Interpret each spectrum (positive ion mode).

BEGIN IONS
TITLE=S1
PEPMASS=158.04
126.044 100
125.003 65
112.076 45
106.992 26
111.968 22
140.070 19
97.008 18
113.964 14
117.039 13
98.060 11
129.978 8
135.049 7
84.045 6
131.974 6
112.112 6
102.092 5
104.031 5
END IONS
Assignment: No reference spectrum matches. No confident formula. By mass alone: 98.060 C5H8NO+, 84.045 C4H6NO+. Retention 62 s.

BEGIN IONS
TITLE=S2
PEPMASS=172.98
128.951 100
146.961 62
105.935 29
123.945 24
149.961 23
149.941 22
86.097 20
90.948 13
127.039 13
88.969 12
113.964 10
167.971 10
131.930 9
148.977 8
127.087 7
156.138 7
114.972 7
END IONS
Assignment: Reads as inorganic or metal-containing ion. (p = 0.80). Retention 62 s.

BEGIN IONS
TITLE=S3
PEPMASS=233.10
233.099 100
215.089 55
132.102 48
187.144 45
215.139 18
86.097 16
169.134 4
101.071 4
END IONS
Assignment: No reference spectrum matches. No confident formula. By mass alone: 101.071 C4H9N2O+, 86.097 C5H12N+. Retention 71 s.

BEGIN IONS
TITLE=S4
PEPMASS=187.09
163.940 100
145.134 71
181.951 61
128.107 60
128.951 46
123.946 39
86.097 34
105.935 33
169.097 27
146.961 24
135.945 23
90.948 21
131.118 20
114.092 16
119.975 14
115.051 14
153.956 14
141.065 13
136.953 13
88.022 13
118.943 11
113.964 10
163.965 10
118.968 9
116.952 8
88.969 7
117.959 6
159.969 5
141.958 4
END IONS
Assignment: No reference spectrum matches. No confident formula. By mass alone: 114.092 C6H12NO+, 86.097 C5H12N+. Retention 81 s.

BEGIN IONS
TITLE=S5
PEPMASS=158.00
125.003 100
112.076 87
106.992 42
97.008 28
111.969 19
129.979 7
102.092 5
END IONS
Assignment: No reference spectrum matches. No confident formula. Retention 93 s.

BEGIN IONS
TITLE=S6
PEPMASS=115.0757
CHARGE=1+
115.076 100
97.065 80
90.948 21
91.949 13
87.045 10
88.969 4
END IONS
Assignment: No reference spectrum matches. No confident formula. By mass alone: 97.065 C6H9O+, 87.045 C4H7O2+. Retention 95 s.

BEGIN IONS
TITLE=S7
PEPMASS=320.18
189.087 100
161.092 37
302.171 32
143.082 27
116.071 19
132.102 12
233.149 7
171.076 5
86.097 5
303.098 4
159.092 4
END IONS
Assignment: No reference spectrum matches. No confident formula. By mass alone: 161.092 C6H13N2O3+, 143.082 C6H11N2O2+, 132.102 C6H14NO2+, 116.071 C5H10NO2+. Retention 96 s.

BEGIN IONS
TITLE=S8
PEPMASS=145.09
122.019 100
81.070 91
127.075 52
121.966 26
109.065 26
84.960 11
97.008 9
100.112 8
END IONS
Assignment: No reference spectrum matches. No confident formula. Retention 102 s.

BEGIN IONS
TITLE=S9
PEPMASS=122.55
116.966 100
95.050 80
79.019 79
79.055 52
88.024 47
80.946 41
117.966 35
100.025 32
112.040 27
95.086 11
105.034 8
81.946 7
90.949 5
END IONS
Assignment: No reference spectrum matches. No confident formula. Retention 108 s.

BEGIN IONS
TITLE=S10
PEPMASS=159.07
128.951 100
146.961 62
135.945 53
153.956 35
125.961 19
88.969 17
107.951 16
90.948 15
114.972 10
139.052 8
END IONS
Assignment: Reads as inorganic or metal-containing ion. (p = 0.80). Retention 110 s.

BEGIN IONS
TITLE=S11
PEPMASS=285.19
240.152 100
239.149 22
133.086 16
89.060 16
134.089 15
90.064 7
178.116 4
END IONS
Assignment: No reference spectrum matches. No confident formula. By mass alone: 89.060 C4H9O2+. Retention 114 s.

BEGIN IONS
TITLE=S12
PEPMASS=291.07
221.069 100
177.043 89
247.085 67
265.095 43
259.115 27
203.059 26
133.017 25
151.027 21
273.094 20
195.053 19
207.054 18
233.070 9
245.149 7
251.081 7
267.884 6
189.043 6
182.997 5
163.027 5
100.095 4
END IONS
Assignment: Probably not a sample metabolite as such: calcium adduct ion, CaC8H20O7Na+. (p = 0.58). Retention 118 s.

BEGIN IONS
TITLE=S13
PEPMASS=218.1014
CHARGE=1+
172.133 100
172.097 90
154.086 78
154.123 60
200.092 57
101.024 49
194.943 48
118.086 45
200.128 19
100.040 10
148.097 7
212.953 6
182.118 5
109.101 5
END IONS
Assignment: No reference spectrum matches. No confident formula. By mass alone: 148.097 C6H14NO3+, 118.086 C5H12NO2+, 101.024 C4H5O3+, 100.040 C4H6NO2+. Retention 130 s.

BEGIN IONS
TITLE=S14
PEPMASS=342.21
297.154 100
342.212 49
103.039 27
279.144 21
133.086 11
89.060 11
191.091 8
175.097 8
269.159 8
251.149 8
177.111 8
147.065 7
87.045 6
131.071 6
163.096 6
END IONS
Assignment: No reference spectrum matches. No confident formula. By mass alone: 131.071 C6H11O3+, 103.039 C4H7O3+, 89.060 C4H9O2+, 87.045 C4H7O2+. Retention 135 s.

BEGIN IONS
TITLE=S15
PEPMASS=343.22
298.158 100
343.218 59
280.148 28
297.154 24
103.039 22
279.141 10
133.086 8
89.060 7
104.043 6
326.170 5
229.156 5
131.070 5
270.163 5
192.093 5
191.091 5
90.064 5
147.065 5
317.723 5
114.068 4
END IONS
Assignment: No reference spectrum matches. No confident formula. By mass alone: 103.039 C4H7O3+, 89.060 C4H9O2+. Retention 139 s.

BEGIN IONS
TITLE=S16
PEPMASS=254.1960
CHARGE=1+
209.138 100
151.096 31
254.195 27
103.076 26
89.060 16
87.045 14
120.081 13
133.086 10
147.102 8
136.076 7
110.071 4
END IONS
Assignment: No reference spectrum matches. No confident formula. Retention 142 s.

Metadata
Sample origin: Homo sapiens
Instrument: Q Exactive
Study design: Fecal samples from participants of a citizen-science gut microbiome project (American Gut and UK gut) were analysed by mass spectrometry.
Method: Q Exactive
Material: feces
Study: AMG SeedGrant
Tags: fecal, American gut, uk gut
